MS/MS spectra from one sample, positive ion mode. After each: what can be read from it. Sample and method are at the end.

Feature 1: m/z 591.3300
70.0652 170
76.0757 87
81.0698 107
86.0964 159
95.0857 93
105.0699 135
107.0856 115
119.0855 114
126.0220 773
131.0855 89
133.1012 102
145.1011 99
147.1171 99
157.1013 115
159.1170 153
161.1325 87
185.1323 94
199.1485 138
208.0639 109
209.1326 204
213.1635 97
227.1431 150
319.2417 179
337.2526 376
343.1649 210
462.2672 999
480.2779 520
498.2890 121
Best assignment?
Low-mass fragments fit 161.1325 C12H17+, 159.1170 C12H15+, 157.1013 C12H13+, 147.1171 C11H15+, 145.1011 C11H13+, 133.1012 C10H13+, 131.0855 C10H11+, 119.0855 C9H11+, 107.0856 C8H11+, 105.0699 C8H9+, 95.0857 C7H11+, 86.0964 C5H12N+, 81.0698 C6H9+, 76.0757 C3H10NO+, 70.0652 C4H8N+. Commonly read as 86.0964 (leucine or isoleucine immonium), 70.0652 (proline immonium), though other structures fit. RT = 2.5 min

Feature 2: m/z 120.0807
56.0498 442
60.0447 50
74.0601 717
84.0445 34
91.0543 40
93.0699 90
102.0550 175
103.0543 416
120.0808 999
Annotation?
The ion is C8H10N+. Possibly formed in the source. Estimated probability 1.00. RT = 2.5 min.
Peak assignments: m/z 120.0808 C8H10N+ precursor; m/z 103.0543 C8H7+; m/z 93.0699 C7H9+; m/z 91.0543 C7H7+; m/z 56.0498 C3H6N+

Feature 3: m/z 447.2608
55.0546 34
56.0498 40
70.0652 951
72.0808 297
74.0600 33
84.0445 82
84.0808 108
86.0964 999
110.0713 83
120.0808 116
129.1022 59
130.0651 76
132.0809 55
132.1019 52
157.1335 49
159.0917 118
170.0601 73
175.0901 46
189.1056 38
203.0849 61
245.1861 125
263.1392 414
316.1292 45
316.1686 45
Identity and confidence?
Ion C23H35N4O5+, likely [M+H]+ of C23H34N4O5; structure open. A better scan would help confirm this. Estimated probability 0.72. RT = 2.4 min.
Peak assignments: m/z 316.1292 C16H18N3O4+; m/z 263.1392 C14H19N2O3+; m/z 245.1861 C12H25N2O3+; m/z 203.0849 C16H11+; m/z 170.0601 C11H8NO+; m/z 159.0917 C10H11N2+; m/z 157.1335 C8H17N2O+; m/z 132.1019 C6H14NO2+; m/z 132.0809 C9H10N+; m/z 130.0651 C9H8N+; m/z 129.1022 C6H13N2O+; m/z 120.0808 C8H10N+; m/z 110.0713 C5H8N3+; m/z 86.0964 C5H12N+; m/z 84.0808 C5H10N+; m/z 84.0445 C4H6NO+; m/z 72.0808 C4H10N+; m/z 70.0652 C4H8N+; m/z 56.0498 C3H6N+

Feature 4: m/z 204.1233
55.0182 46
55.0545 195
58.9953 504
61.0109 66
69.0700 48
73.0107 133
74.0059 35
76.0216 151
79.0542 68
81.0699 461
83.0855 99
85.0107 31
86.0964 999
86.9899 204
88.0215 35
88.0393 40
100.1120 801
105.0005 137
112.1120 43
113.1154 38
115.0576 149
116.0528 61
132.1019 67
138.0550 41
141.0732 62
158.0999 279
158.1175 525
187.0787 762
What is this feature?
Tentative composition C9H18NO4+. Estimated probability 0.87. RT = 2.3 min.
Peak assignments: m/z 158.1175 C8H16NO2+; m/z 138.0550 C7H8NO2+; m/z 132.1019 C6H14NO2+; m/z 112.1120 C7H14N+; m/z 100.1120 C6H14N+; m/z 88.0393 C3H6NO2+; m/z 86.0964 C5H12N+; m/z 83.0855 C6H11+; m/z 81.0699 C6H9+; m/z 79.0542 C6H7+; m/z 69.0700 C5H9+; m/z 55.0545 C4H7+; m/z 55.0182 C3H3O+

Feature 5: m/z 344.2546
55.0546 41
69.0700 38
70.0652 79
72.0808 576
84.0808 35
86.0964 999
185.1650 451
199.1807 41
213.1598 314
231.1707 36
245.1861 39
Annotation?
Tentatively Val-Leu-Ile, CCC(C)C(NC(=O)C(CC(C)C)NC(=O)C(N)C(C)C)C(=O)O or a related isomer (C17H33N3O4, [M+H]+). Likely class: Polypeptides. Estimated probability 0.52. RT = 2.3 min.
Peak assignments: m/z 213.1598 C11H21N2O2+; m/z 199.1807 C11H23N2O+; m/z 185.1650 C10H21N2O+; m/z 86.0964 C5H12N+; m/z 72.0808 C4H10N+; m/z 70.0652 C4H8N+; m/z 55.0546 C4H7+
Ranked candidates for C17H33N3O4 [M+H]+: Val-Ile-Ile, CCC(C)C(NC(=O)C(NC(=O)C(N)C(C)C)C(C)CC)C(=O)O (0.06); Val-Ile-Leu, CCC(C)C(NC(=O)C(N)C(C)C)C(=O)NC(CC(C)C)C(=O)O (0.04); Val-Leu-Ile, CCC(C)C(NC(=O)C(CC(C)C)NC(=O)C(N)C(C)C)C(=O)O (0.03); other (0.87)

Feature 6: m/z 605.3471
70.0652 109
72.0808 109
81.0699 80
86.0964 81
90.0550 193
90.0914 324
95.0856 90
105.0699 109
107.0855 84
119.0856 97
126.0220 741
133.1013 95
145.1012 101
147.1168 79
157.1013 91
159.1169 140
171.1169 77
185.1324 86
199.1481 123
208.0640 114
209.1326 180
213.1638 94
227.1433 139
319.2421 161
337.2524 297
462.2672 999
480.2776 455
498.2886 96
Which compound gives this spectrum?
Tentative composition C29H53N2O9S+. Estimated probability 0.57. RT = 2.5 min.
Peak assignments: m/z 498.2886 C26H44NO6S+; m/z 480.2776 C26H42NO5S+; m/z 462.2672 C26H40NO4S+; m/z 337.2524 C16H37N2O3S+; m/z 227.1433 C16H19O+; m/z 213.1638 C16H21+; m/z 208.0640 C7H14NO4S+; m/z 199.1481 C15H19+; m/z 185.1324 C14H17+; m/z 171.1169 C13H15+; m/z 159.1169 C12H15+; m/z 157.1013 C12H13+; m/z 147.1168 C11H15+; m/z 145.1012 C11H13+; m/z 133.1013 C10H13+; m/z 126.0220 C2H8NO3S+; m/z 119.0856 C9H11+; m/z 107.0855 C8H11+; m/z 105.0699 C8H9+; m/z 95.0856 C7H11+; m/z 90.0914 C4H12NO+; m/z 90.0550 C3H8NO2+; m/z 86.0964 C5H12N+; m/z 81.0699 C6H9+; m/z 72.0808 C4H10N+; m/z 70.0652 C4H8N+

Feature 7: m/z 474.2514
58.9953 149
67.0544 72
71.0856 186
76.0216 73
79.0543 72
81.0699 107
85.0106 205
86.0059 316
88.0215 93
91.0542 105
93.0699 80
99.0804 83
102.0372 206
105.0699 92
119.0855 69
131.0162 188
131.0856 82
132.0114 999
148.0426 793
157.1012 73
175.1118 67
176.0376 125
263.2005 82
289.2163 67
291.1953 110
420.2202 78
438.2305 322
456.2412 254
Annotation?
Ion C23H40NO7S+, likely [M+H]+ of C23H39NO7S; structure open. Likely class: Carboxylic acids and derivatives. Estimated probability 0.86. RT = 2.5 min.
Peak assignments: m/z 456.2412 C23H38NO6S+; m/z 438.2305 C23H36NO5S+; m/z 420.2202 C23H34NO4S+; m/z 291.1953 C18H27O3+; m/z 289.2163 C19H29O2+; m/z 263.2005 C17H27O2+; m/z 176.0376 C6H10NO3S+; m/z 175.1118 C12H15O+; m/z 157.1012 C12H13+; m/z 148.0426 C5H10NO2S+; m/z 132.0114 C4H6NO2S+; m/z 131.0856 C10H11+; m/z 131.0162 C5H7O2S+; m/z 119.0855 C9H11+; m/z 105.0699 C8H9+; m/z 102.0372 C4H8NS+; m/z 99.0804 C6H11O+; m/z 93.0699 C7H9+; m/z 91.0542 C7H7+; m/z 88.0215 C3H6NS+; m/z 86.0059 C3H4NS+; m/z 85.0106 C4H5S+; m/z 81.0699 C6H9+; m/z 79.0543 C6H7+; m/z 76.0216 C2H6NS+; m/z 71.0856 C5H11+; m/z 67.0544 C5H7+; m/z 58.9953 C2H3S+

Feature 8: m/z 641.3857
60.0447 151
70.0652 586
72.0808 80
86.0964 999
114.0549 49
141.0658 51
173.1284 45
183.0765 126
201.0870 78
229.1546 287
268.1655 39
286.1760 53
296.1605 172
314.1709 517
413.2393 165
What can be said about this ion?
Ion C30H53N6O9+, likely [M+H]+ of C30H52N6O9; structure open. Estimated probability 0.81. RT = 2.5 min.
Peak assignments: m/z 413.2393 C19H33N4O6+; m/z 314.1709 C14H24N3O5+; m/z 296.1605 C14H22N3O4+; m/z 286.1760 C13H24N3O4+; m/z 229.1546 C11H21N2O3+; m/z 201.0870 C8H13N2O4+; m/z 183.0765 C8H11N2O3+; m/z 173.1284 C8H17N2O2+; m/z 141.0658 C6H9N2O2+; m/z 114.0549 C5H8NO2+; m/z 86.0964 C5H12N+; m/z 72.0808 C4H10N+; m/z 70.0652 C4H8N+; m/z 60.0447 C2H6NO+

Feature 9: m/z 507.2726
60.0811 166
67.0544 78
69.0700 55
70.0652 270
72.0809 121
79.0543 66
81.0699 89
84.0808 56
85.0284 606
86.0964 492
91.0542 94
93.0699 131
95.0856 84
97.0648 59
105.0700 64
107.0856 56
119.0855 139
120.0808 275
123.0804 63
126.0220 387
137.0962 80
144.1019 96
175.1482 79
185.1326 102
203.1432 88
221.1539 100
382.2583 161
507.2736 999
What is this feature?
Ion C23H43N2O8S+, likely [M+H]+ of C23H42N2O8S; structure open. Estimated probability 0.74. RT = 2.4 min.
Peak assignments: m/z 507.2736 C23H43N2O8S+ precursor; m/z 382.2583 C21H36NO5+; m/z 221.1539 C14H21O2+; m/z 203.1432 C14H19O+; m/z 185.1326 C14H17+; m/z 175.1482 C13H19+; m/z 144.1019 C7H14NO2+; m/z 137.0962 C9H13O+; m/z 126.0220 C2H8NO3S+; m/z 123.0804 C8H11O+; m/z 120.0808 C8H10N+; m/z 119.0855 C9H11+; m/z 107.0856 C8H11+; m/z 105.0700 C8H9+; m/z 97.0648 C6H9O+; m/z 95.0856 C7H11+; m/z 93.0699 C7H9+; m/z 91.0542 C7H7+; m/z 86.0964 C5H12N+; m/z 85.0284 C4H5O2+; m/z 84.0808 C5H10N+; m/z 81.0699 C6H9+; m/z 79.0543 C6H7+; m/z 72.0809 C4H10N+; m/z 70.0652 C4H8N+; m/z 69.0700 C5H9+; m/z 67.0544 C5H7+; m/z 60.0811 C3H10N+
Ranked candidates for C23H42N2O8S [M+H]+: C[N+](C)(C)CC(CC(=O)[O-])OC(=O)CCCCCCCC=CCCCC(=O)NCCS(=O)(=O)O (in silico) (0.11); other (0.89)

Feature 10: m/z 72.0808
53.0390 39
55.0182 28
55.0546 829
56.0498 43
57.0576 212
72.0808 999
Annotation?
The ion is C4H10N+. Possibly formed in the source. Estimated probability 1.00. RT = 2.5 min.
Peak assignments: m/z 72.0808 C4H10N+ precursor; m/z 56.0498 C3H6N+; m/z 55.0546 C4H7+

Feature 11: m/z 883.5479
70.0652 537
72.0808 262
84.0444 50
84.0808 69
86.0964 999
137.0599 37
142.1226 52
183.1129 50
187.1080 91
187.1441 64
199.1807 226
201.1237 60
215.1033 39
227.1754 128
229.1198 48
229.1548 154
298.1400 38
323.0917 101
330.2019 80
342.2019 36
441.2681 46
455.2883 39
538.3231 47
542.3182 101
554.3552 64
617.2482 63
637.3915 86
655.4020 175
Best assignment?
Tentative composition C40H76N8NaO12+. This ion alone may not settle the call. Estimated probability 0.56. RT = 2.5 min.
Peak assignments: m/z 617.2482 C21H38N8NaO12+; m/z 229.1548 C11H21N2O3+; m/z 227.1754 C12H23N2O2+; m/z 201.1237 C9H17N2O3+; m/z 199.1807 C11H23N2O+; m/z 187.1441 C9H19N2O2+; m/z 187.1080 C8H15N2O3+; m/z 183.1129 C9H15N2O2+; m/z 142.1226 C8H16NO+; m/z 86.0964 C5H12N+; m/z 84.0808 C5H10N+; m/z 84.0444 C4H6NO+; m/z 72.0808 C4H10N+; m/z 70.0652 C4H8N+

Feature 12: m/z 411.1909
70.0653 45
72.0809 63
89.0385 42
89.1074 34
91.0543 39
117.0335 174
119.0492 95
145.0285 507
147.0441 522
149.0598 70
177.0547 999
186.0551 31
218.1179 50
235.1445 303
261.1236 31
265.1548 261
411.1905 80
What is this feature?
Likely COc1cc(C=CC(=O)NCCCCNC(=O)C=Cc2ccc(O)cc2)ccc1O (C23H26N2O5, [M+H]+). Likely class: Cinnamic acids and derivatives. Estimated probability 0.73. RT = 2.5 min.
Peak assignments: m/z 411.1905 C23H27N2O5+ precursor; m/z 265.1548 C14H21N2O3+; m/z 235.1445 C13H19N2O2+ from *NCCCCNC(=O)C=Cc1ccc(O)cc1; m/z 218.1179 C13H16NO2+ from *CCCCNC(=O)C=Cc1ccc(O)cc1; m/z 177.0547 C10H9O3+ feruloyl acylium; m/z 149.0598 C9H9O2+; m/z 147.0441 C9H7O2+ coumaroyl acylium; m/z 145.0285 C9H5O2+; m/z 119.0492 C8H7O+ from *C=Cc1ccc(O)cc1; m/z 117.0335 C8H5O+; m/z 89.0385 C7H5+; m/z 72.0809 C4H10N+; m/z 70.0653 C4H8N+
Ranked candidates for C23H26N2O5 [M+H]+: COc1cc(C=CC(=O)NCCCCNC(=O)C=Cc2ccc(O)cc2)ccc1O (0.73); Coumaroyl feruloylputrescine, COc1cc(C=CC(=O)N(CCCCN)C(=O)C=Cc2ccc(O)cc2)ccc1O (0.04); other (0.23)

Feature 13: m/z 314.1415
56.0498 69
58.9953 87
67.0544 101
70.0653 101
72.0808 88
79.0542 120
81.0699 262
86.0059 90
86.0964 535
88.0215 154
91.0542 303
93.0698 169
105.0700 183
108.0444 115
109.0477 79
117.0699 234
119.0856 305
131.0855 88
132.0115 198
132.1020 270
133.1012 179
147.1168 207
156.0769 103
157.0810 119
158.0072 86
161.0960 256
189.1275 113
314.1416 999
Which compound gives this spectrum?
Candidate ion formulas, none certain: C15H24NO4S+, score 0.63. The first would be C15H23NO4S as [M+H]+. If C15H24NO4S+: fragments: 189.1275 C13H17O+, 161.0960 C11H13O+, 147.1168 C11H15+, 133.1012 C10H13+, 132.1020 C6H14NO2+, 132.0115 C4H6NO2S+, 131.0855 C10H11+, 119.0856 C9H11+, 117.0699 C9H9+, 108.0444 C6H6NO+, 105.0700 C8H9+, 93.0698 C7H9+, 91.0542 C7H7+, 88.0215 C3H6NS+, 86.0964 C5H12N+, 86.0059 C3H4NS+, 81.0699 C6H9+, 79.0542 C6H7+, 72.0808 C4H10N+, 70.0653 C4H8N+, 67.0544 C5H7+, 58.9953 C2H3S+, 56.0498 C3H6N+. RT = 2.5 min

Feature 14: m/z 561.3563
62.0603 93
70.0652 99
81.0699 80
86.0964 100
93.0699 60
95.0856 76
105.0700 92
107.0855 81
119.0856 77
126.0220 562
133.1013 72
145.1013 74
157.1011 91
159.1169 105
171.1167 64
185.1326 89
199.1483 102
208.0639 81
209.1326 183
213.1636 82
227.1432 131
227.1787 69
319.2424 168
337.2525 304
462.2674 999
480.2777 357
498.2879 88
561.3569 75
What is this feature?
Ion C28H53N2O7S+, likely [M+NH4]+ of C28H49NO7S; structure open. Likely class: Steroids and steroid derivatives. Estimated probability 0.85. RT = 2.5 min.
Peak assignments: m/z 561.3569 C28H53N2O7S+ precursor; m/z 498.2879 C26H44NO6S+; m/z 480.2777 C26H42NO5S+; m/z 462.2674 C26H40NO4S+; m/z 337.2525 C16H37N2O3S+; m/z 319.2424 C16H35N2O2S+; m/z 227.1787 C17H23+; m/z 227.1432 C16H19O+; m/z 213.1636 C16H21+; m/z 208.0639 C7H14NO4S+; m/z 199.1483 C15H19+; m/z 185.1326 C14H17+; m/z 171.1167 C13H15+; m/z 159.1169 C12H15+; m/z 157.1011 C12H13+; m/z 145.1013 C11H13+; m/z 133.1013 C10H13+; m/z 126.0220 C2H8NO3S+; m/z 119.0856 C9H11+; m/z 107.0855 C8H11+; m/z 105.0700 C8H9+; m/z 95.0856 C7H11+; m/z 93.0699 C7H9+; m/z 86.0964 C5H12N+; m/z 81.0699 C6H9+; m/z 70.0652 C4H8N+; m/z 62.0603 C2H8NO+
Ranked candidates for C28H49NO7S [M+NH4]+: CCOC1CCC2(C)C(C1)CC(O)C1C2CC(O)C2(C)C(C(C)CCC(=O)NCCS(=O)(=O)O)CCC12 (in silico) (0.07); CCOC1CC2CC(O)CCC2(C)C2CC(O)C3(C)C(C(C)CCC(=O)NCCS(=O)(=O)O)CCC3C12 (in silico) (0.06); other (0.87)

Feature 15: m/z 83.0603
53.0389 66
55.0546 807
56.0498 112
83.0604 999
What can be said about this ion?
Ion C4H7N2+, likely [M+H]+ of C4H6N2; structure open. RT = 2.5 min

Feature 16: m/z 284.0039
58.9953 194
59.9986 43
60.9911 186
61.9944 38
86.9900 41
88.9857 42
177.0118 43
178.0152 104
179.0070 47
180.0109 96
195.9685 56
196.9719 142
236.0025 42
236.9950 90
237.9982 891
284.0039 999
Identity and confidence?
Mass differences fit CH2O2 to 237.9982. Candidate ion formulas, none certain: C11H10NO4S2+, score 0.23. RT = 2.4 min

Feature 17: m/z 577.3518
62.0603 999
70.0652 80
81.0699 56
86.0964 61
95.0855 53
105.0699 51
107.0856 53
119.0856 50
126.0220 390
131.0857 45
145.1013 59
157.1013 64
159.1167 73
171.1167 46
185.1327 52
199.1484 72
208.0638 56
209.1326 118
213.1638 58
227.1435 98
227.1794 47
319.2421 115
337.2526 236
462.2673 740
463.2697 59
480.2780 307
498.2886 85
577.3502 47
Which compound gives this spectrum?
Tentative composition C28H53N2O8S+. Estimated probability 0.69. RT = 2.5 min.
Peak assignments: m/z 577.3502 C28H53N2O8S+ precursor; m/z 498.2886 C26H44NO6S+; m/z 480.2780 C26H42NO5S+; m/z 462.2673 C26H40NO4S+; m/z 337.2526 C16H37N2O3S+; m/z 319.2421 C16H35N2O2S+; m/z 227.1794 C17H23+; m/z 227.1435 C16H19O+; m/z 213.1638 C16H21+; m/z 208.0638 C7H14NO4S+; m/z 199.1484 C15H19+; m/z 185.1327 C14H17+; m/z 171.1167 C13H15+; m/z 159.1167 C12H15+; m/z 157.1013 C12H13+; m/z 145.1013 C11H13+; m/z 131.0857 C10H11+; m/z 126.0220 C2H8NO3S+; m/z 119.0856 C9H11+; m/z 107.0856 C8H11+; m/z 105.0699 C8H9+; m/z 95.0855 C7H11+; m/z 86.0964 C5H12N+; m/z 81.0699 C6H9+; m/z 70.0652 C4H8N+; m/z 62.0603 C2H8NO+
Ranked candidates for C28H49NO8S [M+NH4]+: CC(CCC(=O)NCCS(=O)(=O)O)C1CCC2C3C(O)CC4CC(OCCO)CCC4(C)C3CC(O)C12C (in silico) (0.12); other (0.88)

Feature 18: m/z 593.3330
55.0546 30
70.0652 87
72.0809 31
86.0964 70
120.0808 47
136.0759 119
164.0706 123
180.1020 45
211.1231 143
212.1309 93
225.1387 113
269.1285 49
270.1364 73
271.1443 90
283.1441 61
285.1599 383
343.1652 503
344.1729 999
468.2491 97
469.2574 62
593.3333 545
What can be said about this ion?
Ion C33H45N4O6+, likely [M+H]+ of C33H44N4O6; structure open. Likely class: Tetrapyrroles and derivatives. Estimated probability 0.74. RT = 2.5 min.
Peak assignments: m/z 593.3333 C33H45N4O6+ precursor; m/z 468.2491 C26H34N3O5+; m/z 344.1729 C19H24N2O4+•; m/z 343.1652 C19H23N2O4+; m/z 285.1599 C17H21N2O2+; m/z 283.1441 C17H19N2O2+; m/z 271.1443 C16H19N2O2+; m/z 269.1285 C16H17N2O2+; m/z 225.1387 C15H17N2+; m/z 211.1231 C14H15N2+; m/z 180.1020 C10H14NO2+; m/z 164.0706 C9H10NO2+; m/z 136.0759 C8H10NO+; m/z 120.0808 C8H10N+; m/z 86.0964 C5H12N+; m/z 70.0652 C4H8N+
Ranked candidates for C33H44N4O6 [M+H]+: CCC1=C(C)C(CC2=NC(=Cc3[nH]c(CC4NC(=O)C(C)C4CC)c(C)c3CCC(=O)O)C(CCC(=O)O)=C2C)NC1=O (in silico) (0.17); other (0.83)

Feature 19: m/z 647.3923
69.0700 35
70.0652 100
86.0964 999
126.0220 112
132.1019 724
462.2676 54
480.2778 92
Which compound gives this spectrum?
Low-mass fragments fit 132.1019 C6H14NO2+, 86.0964 C5H12N+, 70.0652 C4H8N+. Commonly read as 86.0964 (leucine or isoleucine immonium), though other structures fit. RT = 2.5 min

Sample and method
Sample origin: Mus musculus
Acquired on: Q Exactive
Sample metadata: method: C8 reverse phase, positive mode, Q Exactive ddMS2; material: small intestine tissue; setting: jejunum; health: Chagas disease; treatment: Trypanosoma cruzi infection; time: 89 days post infection; distance from anus: 25 cm
Title: Mice GIMap Small-Intestine Positive
